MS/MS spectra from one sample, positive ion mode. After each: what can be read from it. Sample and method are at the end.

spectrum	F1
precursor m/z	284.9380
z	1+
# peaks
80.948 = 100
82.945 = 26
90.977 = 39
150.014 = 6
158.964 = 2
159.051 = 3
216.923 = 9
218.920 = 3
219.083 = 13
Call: Likely inorganic or metal-containing ion. Observed at 0.2 min.

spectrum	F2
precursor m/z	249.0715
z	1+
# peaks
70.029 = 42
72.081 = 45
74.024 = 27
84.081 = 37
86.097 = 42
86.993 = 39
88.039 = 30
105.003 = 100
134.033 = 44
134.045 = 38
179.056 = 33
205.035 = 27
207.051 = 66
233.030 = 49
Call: Best ion formula, uncertain: C8H13N2O7+. This scan alone may not settle the call. Observed at 0.3 min.
Peaks: 70.029 C3H4NO+; 72.081 C4H10N+; 74.024 C2H4NO2+; 84.081 C5H10N+; 86.097 C5H12N+; 88.039 C3H6NO2+; 134.045 C4H8NO4+; 179.056 C6H11O6+ (C2H2N2O lost); 205.035 C7H9O7+ (CH4N2 lost); 207.051 C7H11O7+ (CH2N2 lost)

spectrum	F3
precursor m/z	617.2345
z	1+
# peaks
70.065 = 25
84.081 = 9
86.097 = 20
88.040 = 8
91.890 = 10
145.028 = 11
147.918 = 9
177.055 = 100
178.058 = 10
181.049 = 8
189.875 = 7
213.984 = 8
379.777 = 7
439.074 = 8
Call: Ion C30H37N2O12+, likely [M+H]+ of C30H36N2O12; structure open. This scan alone may not settle the call. Observed at 2.8 min.
Structure candidates for C30H36N2O12 [M+H]+, most likely first: COc1cc(C=CC(=O)NCCCCNC(=O)C=Cc2ccc(OC3OC(C(=O)O)C(O)C(O)C3O)c(OC)c2)ccc1O (in silico) (0.18); other (0.82)
Peaks: 70.065 C4H8N+; 84.081 C5H10N+; 86.097 C5H12N+; 88.040 C3H6NO2+; 145.028 C9H5O2+; 177.055 C10H9O3+; 181.049 C9H9O4+; 213.984 C3H4NO10+

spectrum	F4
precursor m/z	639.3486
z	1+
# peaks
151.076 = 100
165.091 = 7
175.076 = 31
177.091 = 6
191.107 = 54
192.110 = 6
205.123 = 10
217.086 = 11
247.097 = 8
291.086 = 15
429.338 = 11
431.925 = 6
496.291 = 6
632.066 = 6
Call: Formula candidates: C32H51N2O11+ 0.20. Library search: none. Observed at 5.7 min.

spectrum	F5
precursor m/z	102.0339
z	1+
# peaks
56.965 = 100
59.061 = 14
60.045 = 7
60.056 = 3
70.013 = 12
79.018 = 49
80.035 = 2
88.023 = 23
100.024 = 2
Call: No confident formula. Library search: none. Observed at 8.4 min.

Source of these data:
Species: Mus musculus
Acquired on: Q Exactive
Study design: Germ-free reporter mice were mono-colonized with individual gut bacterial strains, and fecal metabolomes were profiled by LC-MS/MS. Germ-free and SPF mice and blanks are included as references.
Treatment: mono-colonized with Prevotella copri
Material: feces
Dataset: Mono-Colonized GF Reporter Mice
